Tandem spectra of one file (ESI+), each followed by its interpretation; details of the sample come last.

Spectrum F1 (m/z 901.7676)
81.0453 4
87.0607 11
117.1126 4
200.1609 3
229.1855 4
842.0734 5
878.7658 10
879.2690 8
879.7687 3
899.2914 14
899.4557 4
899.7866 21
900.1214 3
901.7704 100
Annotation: Low-mass fragments fit 117.1126 C4H13N4+, 81.0453 C4H5N2+. No confident formula. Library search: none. Elutes at 571 s.

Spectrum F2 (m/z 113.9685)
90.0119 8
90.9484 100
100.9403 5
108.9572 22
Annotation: Reads as inorganic or metal-containing ion. A better scan would help confirm this. Confidence 0.70. Elutes at 778 s.

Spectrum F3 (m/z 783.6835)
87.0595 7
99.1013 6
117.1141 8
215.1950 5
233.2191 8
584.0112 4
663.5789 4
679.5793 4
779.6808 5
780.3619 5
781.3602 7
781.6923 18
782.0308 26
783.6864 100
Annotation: Low-mass fragments fit 117.1141 C4H13N4+. No confident formula. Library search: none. Elutes at 576 s.

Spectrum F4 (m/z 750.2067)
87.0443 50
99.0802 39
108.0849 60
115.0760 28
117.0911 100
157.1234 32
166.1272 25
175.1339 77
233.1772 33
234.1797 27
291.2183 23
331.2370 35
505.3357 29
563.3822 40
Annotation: Low-mass fragments fit 117.0911 C6H13O2+, 115.0760 C6H11O2+, 87.0443 C4H7O2+. No confident formula. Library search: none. Elutes at 553 s.

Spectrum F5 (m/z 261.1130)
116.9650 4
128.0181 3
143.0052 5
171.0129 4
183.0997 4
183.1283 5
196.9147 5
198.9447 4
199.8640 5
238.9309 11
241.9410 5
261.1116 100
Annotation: Best ion formula, uncertain: C15H17O4+. A better scan would help confirm this. Elutes at 755 s.

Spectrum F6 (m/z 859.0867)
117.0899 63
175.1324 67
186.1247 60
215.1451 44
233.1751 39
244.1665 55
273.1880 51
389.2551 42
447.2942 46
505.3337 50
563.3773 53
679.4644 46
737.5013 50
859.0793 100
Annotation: No confident formula. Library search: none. Elutes at 551 s.

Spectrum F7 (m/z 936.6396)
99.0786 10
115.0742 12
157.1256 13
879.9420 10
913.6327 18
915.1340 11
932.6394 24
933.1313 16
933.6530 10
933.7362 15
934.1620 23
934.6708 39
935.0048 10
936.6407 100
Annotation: No confident formula. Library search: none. Elutes at 624 s.

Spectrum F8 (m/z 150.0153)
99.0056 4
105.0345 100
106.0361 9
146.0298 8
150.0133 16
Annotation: Tentative formulas, best first: C3H8N3S2+ (score 0.11, explains 46%). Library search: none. Elutes at 717 s.

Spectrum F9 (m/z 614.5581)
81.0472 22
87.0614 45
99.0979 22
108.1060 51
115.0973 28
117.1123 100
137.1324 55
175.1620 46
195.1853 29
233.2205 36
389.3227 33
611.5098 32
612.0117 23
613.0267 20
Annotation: Low-mass fragments fit 137.1324 C10H17+, 115.0973 C4H11N4+. No confident formula. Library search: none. Elutes at 571 s.

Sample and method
Organism or sample type: Homo sapiens
Instrument: maXis
Study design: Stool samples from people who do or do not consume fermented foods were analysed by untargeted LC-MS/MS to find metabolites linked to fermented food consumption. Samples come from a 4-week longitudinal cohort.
Material: feces
Study: Danone fermentation study
